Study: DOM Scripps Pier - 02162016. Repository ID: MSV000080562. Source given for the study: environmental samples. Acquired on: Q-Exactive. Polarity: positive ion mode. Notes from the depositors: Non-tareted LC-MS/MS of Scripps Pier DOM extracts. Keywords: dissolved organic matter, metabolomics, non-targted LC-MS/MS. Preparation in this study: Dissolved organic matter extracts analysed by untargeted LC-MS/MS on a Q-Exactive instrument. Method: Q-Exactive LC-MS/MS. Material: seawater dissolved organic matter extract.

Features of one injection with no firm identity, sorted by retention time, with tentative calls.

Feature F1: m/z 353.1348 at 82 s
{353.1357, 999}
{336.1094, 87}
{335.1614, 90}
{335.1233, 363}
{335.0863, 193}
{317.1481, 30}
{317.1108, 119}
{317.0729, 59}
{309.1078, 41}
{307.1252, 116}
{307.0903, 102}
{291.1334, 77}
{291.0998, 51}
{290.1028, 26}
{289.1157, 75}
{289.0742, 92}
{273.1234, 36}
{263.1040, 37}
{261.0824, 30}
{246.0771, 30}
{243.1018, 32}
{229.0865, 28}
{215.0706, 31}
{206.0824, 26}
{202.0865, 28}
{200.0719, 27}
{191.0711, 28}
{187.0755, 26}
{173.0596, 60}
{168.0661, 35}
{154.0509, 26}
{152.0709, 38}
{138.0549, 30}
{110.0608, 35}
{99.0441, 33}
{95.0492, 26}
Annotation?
Best ion formula, uncertain: C16H21N2O7+.

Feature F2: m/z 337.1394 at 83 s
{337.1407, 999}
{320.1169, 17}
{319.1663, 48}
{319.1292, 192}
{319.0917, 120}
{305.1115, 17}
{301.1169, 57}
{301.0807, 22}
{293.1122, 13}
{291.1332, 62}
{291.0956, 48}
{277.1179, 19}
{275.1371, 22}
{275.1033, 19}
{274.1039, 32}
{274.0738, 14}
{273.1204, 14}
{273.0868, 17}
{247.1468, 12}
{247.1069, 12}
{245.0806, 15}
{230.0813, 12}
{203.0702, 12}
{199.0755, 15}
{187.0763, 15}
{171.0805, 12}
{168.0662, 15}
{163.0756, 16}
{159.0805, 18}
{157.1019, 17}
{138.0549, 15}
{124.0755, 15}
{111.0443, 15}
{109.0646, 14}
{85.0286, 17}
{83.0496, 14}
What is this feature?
Best ion formula, uncertain: C16H21N2O6+. A better scan would help confirm this.

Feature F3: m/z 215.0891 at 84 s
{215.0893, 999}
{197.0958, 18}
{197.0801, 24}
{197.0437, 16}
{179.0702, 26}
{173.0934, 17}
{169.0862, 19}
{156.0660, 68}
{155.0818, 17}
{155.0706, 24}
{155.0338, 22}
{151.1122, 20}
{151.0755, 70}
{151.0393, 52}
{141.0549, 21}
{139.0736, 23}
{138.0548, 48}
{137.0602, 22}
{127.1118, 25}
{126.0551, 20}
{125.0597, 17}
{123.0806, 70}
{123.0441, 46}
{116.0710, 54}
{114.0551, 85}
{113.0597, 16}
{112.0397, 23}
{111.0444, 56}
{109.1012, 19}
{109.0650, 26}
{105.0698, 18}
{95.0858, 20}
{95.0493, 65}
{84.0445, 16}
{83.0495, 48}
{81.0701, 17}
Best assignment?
Best ion formula, uncertain: C8H16NaO5+. A better scan would help confirm this.

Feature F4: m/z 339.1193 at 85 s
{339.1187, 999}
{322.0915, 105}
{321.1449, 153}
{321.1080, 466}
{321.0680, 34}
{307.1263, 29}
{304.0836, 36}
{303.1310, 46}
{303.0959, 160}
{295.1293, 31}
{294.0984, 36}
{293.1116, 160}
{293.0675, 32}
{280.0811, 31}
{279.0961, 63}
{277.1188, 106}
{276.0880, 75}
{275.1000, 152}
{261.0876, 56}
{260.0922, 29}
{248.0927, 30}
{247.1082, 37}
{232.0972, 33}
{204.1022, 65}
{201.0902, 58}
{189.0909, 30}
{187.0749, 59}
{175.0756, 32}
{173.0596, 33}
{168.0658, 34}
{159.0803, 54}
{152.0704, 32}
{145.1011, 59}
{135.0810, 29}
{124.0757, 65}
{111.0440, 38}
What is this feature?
Likely formula C15H18N2O7 ([M+H]+, ion C15H19N2O7+). Confidence 0.86.
Assigned peaks: 339.1187 precursor; 322.0915 C15H16NO7+ (NH3 lost); 321.1080 C15H17N2O6+ (H2O lost); 295.1293 C14H19N2O5+ (CO2 lost); 294.0984 C14H16NO6+ (CH3NO lost); 280.0811 C13H14NO6+ (C2H5NO lost); 277.1188 C14H17N2O4+ (CH2O3 lost); 276.0880 C14H14NO5+ (CH5NO2 lost); 275.1000 C11H17NO7+•; 261.0876 C13H13N2O4+ (C2H6O3 lost); 260.0922 C14H14NO4+ (CH5NO3 lost); 248.0927 C13H14NO4+ (C2H5NO3 lost); 247.1082 C13H15N2O3+ (C2H4O4 lost); 232.0972 C13H14NO3+; 204.1022 C12H14NO2+; 189.0909 C12H13O2+; 187.0749 C12H11O2+; 175.0756 C11H11O2+; 173.0596 C11H9O2+; 168.0658 C8H10NO3+; 159.0803 C11H11O+; 152.0704 C8H10NO2+; 145.1011 C11H13+; 135.0810 C9H11O+; 124.0757 C7H10NO+; 111.0440 C6H7O2+

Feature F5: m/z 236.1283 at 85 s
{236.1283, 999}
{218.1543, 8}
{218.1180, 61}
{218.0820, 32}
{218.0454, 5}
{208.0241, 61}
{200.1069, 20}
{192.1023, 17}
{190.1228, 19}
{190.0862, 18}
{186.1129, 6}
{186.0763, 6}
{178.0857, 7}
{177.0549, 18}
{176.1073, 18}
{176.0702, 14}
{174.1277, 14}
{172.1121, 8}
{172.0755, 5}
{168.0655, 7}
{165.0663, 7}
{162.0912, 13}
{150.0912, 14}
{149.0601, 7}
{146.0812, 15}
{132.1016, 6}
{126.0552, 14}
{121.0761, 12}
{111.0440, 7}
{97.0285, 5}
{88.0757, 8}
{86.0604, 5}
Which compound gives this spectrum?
The ion is C13H18NO3+. Confidence 0.91.
Assigned peaks: 236.1283 precursor; 218.1180 C13H16NO2+ (H2O lost); 200.1069 C13H14NO+ (2 H2O lost); 192.1023 C11H14NO2+ (C2H4O lost); 190.1228 C12H16NO+ (CH2O2 lost); 190.0862 C11H12NO2+ (C2H6O lost); 186.1129 C9H16NO3+ (C4H2 lost); 178.0857 C10H12NO2+ (C3H6O lost); 177.0549 C10H9O3+ (C3H9N lost); 176.1073 C11H14NO+ (C2H4O2 lost); 176.0702 C10H10NO2+ (C3H8O lost); 174.1277 C12H16N+ (CH2O3 lost); 172.1121 C12H14N+ (CH2O2 + H2O lost); 172.0755 C11H10NO+ (C2H8O2 lost); 168.0655 C8H10NO3+ (C5H8 lost); 162.0912 C10H12NO+ (C3H6O2 lost); 150.0912 C9H12NO+ (C4H6O2 lost); 149.0601 C9H9O2+ (C4H9NO lost); 146.0812 C6H12NO3+ (C7H6 lost); 132.1016 C6H14NO2+; 126.0552 C6H8NO2+; 111.0440 C6H7O2+; 97.0285 C5H5O2+; 88.0757 C4H10NO+; 86.0604 C4H8NO+

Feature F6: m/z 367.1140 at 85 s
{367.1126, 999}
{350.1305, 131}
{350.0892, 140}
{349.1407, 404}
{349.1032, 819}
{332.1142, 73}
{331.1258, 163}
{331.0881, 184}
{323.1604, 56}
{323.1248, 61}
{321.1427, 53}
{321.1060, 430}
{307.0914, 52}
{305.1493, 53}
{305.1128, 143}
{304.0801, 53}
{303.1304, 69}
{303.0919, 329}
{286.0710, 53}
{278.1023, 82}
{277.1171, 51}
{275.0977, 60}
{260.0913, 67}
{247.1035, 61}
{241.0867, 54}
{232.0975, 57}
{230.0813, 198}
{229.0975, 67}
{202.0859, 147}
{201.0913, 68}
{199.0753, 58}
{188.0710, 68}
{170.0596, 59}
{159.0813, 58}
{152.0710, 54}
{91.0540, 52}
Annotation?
The ion is C16H19N2O8+.

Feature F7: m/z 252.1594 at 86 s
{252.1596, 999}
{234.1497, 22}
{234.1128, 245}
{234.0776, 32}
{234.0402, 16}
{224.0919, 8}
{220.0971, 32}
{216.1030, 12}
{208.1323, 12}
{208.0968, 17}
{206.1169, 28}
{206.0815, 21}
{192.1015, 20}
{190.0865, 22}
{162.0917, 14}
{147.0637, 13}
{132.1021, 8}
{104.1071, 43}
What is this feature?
Best ion formula, uncertain: C14H22NO3+.

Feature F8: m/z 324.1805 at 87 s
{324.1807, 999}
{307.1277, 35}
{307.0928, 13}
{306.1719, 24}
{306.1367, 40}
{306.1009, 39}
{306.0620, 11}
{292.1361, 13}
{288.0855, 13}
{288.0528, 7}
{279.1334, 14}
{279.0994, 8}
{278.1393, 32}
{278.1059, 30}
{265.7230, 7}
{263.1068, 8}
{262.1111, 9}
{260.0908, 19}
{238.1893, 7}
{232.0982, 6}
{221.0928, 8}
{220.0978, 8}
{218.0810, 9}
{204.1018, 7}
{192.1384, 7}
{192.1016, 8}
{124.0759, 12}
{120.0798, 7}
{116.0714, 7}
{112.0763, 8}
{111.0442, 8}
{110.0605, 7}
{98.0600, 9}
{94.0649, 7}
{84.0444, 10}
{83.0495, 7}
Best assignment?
Losses from the precursor: C2H6O to 278.1393, C5H8O4 to 192.1384. Fragments with one fitting formula: 124.0759 C7H10NO+, 112.0763 C6H10NO+, 111.0442 C6H7O2+, 110.0605 C6H8NO+, 98.0600 C5H8NO+, 94.0649 C6H8N+, 84.0444 C4H6NO+, 83.0495 C5H7O+.

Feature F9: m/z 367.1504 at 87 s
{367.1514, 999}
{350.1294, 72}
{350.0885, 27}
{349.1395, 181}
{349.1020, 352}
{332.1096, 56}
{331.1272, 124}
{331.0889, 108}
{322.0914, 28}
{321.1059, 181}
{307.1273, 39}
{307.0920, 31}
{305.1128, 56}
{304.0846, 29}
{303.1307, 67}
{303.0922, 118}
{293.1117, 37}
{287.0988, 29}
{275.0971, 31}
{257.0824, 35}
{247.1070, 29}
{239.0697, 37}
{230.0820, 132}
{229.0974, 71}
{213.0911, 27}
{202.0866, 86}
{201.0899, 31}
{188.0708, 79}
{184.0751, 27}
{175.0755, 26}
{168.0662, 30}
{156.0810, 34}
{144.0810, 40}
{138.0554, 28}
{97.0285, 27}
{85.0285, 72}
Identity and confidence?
Likely formula C17H22N2O7 ([M+H]+, ion C17H23N2O7+).

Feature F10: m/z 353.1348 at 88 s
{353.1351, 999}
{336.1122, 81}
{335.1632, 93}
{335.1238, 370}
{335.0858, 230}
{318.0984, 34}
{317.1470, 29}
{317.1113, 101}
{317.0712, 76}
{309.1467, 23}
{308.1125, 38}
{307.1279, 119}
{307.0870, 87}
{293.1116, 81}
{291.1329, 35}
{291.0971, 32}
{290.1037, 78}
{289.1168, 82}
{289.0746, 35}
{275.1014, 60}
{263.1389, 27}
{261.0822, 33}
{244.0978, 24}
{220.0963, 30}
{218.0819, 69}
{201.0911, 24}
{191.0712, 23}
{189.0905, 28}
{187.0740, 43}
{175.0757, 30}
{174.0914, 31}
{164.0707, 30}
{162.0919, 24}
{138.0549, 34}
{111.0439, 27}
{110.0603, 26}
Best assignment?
Best ion formula, uncertain: C16H21N2O7+. A better scan would help confirm this.

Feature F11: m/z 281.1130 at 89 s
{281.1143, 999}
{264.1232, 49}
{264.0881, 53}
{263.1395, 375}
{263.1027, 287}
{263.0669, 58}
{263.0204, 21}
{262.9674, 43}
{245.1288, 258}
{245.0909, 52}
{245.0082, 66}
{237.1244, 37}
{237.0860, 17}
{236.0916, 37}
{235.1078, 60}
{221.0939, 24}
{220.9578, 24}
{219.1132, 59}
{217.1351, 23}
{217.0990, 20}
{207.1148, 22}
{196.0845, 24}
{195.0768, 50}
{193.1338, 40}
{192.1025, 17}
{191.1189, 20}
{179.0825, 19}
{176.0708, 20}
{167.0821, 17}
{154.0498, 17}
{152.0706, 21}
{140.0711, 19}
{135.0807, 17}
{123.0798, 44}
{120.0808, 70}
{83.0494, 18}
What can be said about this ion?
The ion is C13H17N2O5+. A better scan would help confirm this.

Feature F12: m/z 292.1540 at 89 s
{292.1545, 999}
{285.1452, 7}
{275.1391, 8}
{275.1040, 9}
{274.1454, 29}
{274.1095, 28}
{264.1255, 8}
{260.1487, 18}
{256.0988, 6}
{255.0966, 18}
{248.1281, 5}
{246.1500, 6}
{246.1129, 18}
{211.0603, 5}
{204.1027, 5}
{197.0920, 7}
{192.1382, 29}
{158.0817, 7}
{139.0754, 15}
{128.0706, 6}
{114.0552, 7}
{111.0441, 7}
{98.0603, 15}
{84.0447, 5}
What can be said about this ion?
The ion is C16H22NO4+.

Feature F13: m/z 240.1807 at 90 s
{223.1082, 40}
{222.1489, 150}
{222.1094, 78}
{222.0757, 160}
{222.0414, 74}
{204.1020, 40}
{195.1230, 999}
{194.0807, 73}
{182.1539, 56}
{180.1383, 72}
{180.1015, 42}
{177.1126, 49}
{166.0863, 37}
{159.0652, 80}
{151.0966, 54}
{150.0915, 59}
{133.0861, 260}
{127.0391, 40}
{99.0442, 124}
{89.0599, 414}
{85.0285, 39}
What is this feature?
Likely formula C10H22O5 ([M+NH4]+, ion C10H26NO5+). Confidence 0.88.
Assigned peaks: 195.1230 C8H19O5+ (C2H7N lost); 177.1126 C8H17O4+ (C2H9NO lost); 151.0966 C6H15O4+ (C4H11NO lost); 99.0442 C5H7O2+; 89.0599 C4H9O2+

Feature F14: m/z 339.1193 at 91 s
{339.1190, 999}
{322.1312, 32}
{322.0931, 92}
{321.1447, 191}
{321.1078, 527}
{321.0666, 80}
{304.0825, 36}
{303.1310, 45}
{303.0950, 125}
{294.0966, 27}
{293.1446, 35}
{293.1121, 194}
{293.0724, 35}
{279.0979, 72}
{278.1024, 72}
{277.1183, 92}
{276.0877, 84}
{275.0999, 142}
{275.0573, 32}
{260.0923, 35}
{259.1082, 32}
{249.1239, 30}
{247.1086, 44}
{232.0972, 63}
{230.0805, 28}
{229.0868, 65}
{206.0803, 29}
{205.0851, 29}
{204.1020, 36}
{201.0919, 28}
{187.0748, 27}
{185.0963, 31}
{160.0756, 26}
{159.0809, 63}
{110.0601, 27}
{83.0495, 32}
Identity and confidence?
Likely formula C15H18N2O7 ([M+H]+, ion C15H19N2O7+). Confidence 0.87.
Assigned peaks: 339.1190 precursor; 322.0931 C15H16NO7+ (NH3 lost); 321.1078 C15H17N2O6+ (H2O lost); 304.0825 C15H14NO6+ (H2O + NH3 lost); 294.0966 C14H16NO6+ (CH3NO lost); 279.0979 C13H15N2O5+ (C2H4O2 lost); 278.1024 C14H16NO5+ (CH3NO2 lost); 277.1183 C14H17N2O4+ (CH2O3 lost); 276.0877 C14H14NO5+ (CH5NO2 lost); 275.0999 C11H17NO7+•; 260.0923 C14H14NO4+ (CH5NO3 lost); 259.1082 C14H15N2O3+ (CH4O4 lost); 249.1239 C13H17N2O3+ (C2H2O4 lost); 247.1086 C13H15N2O3+ (C2H4O4 lost); 232.0972 C13H14NO3+; 230.0805 C13H12NO3+; 229.0868 C14H13O3+; 204.1020 C12H14NO2+; 201.0919 C13H13O2+; 187.0748 C12H11O2+; 185.0963 C13H13O+; 160.0756 C10H10NO+; 159.0809 C11H11O+; 110.0601 C6H8NO+; 83.0495 C5H7O+

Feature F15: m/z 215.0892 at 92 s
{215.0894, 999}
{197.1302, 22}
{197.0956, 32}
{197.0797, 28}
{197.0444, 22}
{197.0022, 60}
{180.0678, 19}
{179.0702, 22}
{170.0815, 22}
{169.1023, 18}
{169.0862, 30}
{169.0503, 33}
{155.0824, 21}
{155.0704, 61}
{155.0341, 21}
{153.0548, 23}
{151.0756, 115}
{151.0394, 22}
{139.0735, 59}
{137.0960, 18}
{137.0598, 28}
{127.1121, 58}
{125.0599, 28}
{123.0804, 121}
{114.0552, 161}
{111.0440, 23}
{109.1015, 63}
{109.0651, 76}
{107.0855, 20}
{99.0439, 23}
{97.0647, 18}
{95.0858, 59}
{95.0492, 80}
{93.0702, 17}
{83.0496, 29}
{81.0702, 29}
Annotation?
Best ion formula, uncertain: C8H16NaO5+. A better scan would help confirm this. Confidence 0.74.
Assigned peaks: 215.0894 precursor; 155.0704 C8H11O3+ (H5NaO2 lost); 139.0735 C6H12NaO2+ (C2H4O3 lost); 137.0598 C8H9O2+ (H7NaO3 lost); 125.0599 C7H9O2+ (CH7NaO3 lost); 123.0804 C8H11O+ (H5NaO4 lost); 111.0440 C6H7O2+; 109.0651 C7H9O+; 107.0855 C8H11+; 99.0439 C5H7O2+; 97.0647 C6H9O+; 95.0858 C7H11+; 95.0492 C6H7O+; 93.0702 C7H9+; 83.0496 C5H7O+; 81.0702 C6H9+

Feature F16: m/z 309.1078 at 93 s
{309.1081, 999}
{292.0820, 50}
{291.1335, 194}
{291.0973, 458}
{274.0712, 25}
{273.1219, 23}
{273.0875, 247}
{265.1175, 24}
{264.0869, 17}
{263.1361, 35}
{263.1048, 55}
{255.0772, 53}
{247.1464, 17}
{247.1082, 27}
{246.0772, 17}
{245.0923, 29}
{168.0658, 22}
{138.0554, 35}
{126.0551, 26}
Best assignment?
Likely formula C14H16N2O6 ([M+H]+, ion C14H17N2O6+). Confidence 0.87.
Assigned peaks: 309.1081 precursor; 292.0820 C14H14NO6+ (NH3 lost); 291.0973 C14H15N2O5+ (H2O lost); 274.0712 C14H12NO5+ (H2O + NH3 lost); 273.0875 C14H13N2O4+ (2 H2O lost); 255.0772 C14H11N2O3+ (3 H2O lost); 247.1082 C13H15N2O3+ (CH2O3 lost); 245.0923 C13H13N2O3+ (CH2O2 + H2O lost); 168.0658 C8H10NO3+; 138.0554 C7H8NO2+; 126.0551 C6H8NO2+
